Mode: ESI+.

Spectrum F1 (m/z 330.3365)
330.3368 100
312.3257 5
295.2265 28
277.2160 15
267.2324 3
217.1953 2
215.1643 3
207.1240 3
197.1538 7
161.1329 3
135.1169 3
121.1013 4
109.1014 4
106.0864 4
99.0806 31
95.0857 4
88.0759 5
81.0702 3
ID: Main product ions: 312.3257 C20H42NO+, 121.1013 C9H13+, 109.1014 C8H13+, 99.0806 C6H11O+, 95.0857 C7H11+, 81.0702 C6H9+. C20H44NO2+; most likely C20H40O2 as [M+NH4]+. No structure assigned. Estimated probability 0.78. Retention time: 10.1 min.

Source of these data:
Source given for the study: environmental samples
Acquired on: Q-Exactive
Preparation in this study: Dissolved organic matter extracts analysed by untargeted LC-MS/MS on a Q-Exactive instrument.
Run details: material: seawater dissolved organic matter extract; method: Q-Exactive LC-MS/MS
Dataset: DOM Scripps Pier - 02162016
